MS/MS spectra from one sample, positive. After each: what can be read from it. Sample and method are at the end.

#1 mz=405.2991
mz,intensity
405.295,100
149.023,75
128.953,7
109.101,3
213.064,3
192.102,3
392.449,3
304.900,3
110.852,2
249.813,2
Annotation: Candidate ion formulas, none certain: C25H41O4+ (score 0.27, explains 40%). Observed at 2108 s.

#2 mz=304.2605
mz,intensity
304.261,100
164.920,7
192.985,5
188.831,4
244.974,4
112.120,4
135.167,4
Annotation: The ion is C18H35NNaO+. Another ion of the same compound would help confirm this. Observed at 2145 s.

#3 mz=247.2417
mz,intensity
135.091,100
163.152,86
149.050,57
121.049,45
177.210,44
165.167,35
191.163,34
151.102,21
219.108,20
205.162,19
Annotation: The ion is C18H31+. This scan alone may not settle the call. Some main peaks are unassigned, so the spectrum may be mixed. Observed at 2160 s.

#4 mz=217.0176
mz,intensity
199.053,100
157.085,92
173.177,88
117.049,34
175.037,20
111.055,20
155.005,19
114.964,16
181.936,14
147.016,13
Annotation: No annotation. Observed at 2169 s.

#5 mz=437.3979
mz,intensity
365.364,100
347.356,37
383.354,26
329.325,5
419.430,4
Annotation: Ion formula probably C28H53O3+. This scan alone may not settle the call. Some main peaks are unassigned, so the spectrum may be mixed. Observed at 2176 s.

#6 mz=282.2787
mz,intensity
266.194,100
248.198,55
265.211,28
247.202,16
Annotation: Ion formula probably C18H36NO+. Some main peaks are unassigned, so the spectrum may be mixed. Observed at 2184 s.

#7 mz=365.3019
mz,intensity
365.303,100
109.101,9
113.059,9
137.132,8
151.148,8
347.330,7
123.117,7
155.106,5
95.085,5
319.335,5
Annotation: By mass alone: 155.106 C9H15O2+, 151.148 C11H19+, 137.132 C10H17+, 123.117 C9H15+, 113.059 C6H9O2+, 109.101 C8H13+, 95.085 C7H11+. Candidate ion formulas, none certain: C21H42NaO3+ (score 0.10, explains 89%). Observed at 2196 s.

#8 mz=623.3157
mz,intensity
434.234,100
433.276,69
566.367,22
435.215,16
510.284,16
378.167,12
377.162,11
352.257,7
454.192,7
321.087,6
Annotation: Ion C33H51O7P2+, likely [M+H]+ of C33H50O7P2; structure open. What was isolated is the M+2 isotope of that ion. Estimated probability 0.76. Observed at 2214 s.

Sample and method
Source: Homo sapiens
Acquired on: LTQ Orbitrap Velos
Method: lipidomics, positive mode
Time: 3 hours
Treatment: mock infection
Material: Calu-3 2B4 cells
Project: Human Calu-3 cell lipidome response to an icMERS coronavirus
